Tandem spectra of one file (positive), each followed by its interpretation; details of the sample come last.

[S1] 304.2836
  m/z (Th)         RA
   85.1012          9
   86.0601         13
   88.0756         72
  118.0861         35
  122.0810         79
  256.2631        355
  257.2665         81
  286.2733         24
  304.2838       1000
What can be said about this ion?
Tentatively N,N-bis(2-hydroxyethyl)tridecan-1-amine oxide, CCCCCCCCCCCCC[N+]([O-])(CCO)CCO or a related isomer (C17H37NO3, [M+H]+). tR 5.3 min.
Candidates for C17H37NO3 [M+H]+, with the chance of each: N,N-bis(2-hydroxyethyl)tridecan-1-amine oxide, CCCCCCCCCCCCC[N+]([O-])(CCO)CCO 68% | other 32%
Peaks: m/z 88.0756 C4H10NO+ | m/z 118.0861 C5H12NO2+ | m/z 122.0810 C4H12NO3+ | m/z 256.2631 C16H34NO+ (loss of CH4O2) | m/z 286.2733 C17H36NO2+ (loss of H2O) | m/z 304.2838 C17H38NO3+ precursor

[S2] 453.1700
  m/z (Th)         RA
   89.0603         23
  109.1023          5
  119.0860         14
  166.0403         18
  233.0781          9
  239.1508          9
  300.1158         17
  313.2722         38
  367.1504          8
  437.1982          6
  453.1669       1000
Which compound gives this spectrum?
Small ions: 119.0860 C9H11+, 89.0603 C4H9O2+. Often a marker: 89.0603 (polyethylene glycol unit); isomers are possible. tR 5.3 min.

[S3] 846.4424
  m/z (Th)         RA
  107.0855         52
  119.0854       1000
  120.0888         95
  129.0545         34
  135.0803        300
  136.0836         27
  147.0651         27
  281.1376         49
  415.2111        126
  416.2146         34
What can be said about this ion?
Ion formula probably C48H64NO12+. This ion alone may not settle the call. tR 5.4 min.
Peaks: m/z 107.0855 C8H11+ | m/z 119.0854 C9H11+ | m/z 135.0803 C9H11O+ | m/z 281.1376 C15H21O5+ | m/z 415.2111 C24H31O6+

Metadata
Listed for the study as a whole: Homo sapiens, Propionibacterium acnes
Instrument: Q Exactive
Preparation in this study: Hair follicle extracts analysed by LC-MS/MS on a Q Exactive (untargeted); targeted detection on a triple quadrupole.
Study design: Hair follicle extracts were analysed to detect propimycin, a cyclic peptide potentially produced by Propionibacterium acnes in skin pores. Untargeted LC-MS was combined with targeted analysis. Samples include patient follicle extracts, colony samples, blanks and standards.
Data set: hair follicles propimycin detection
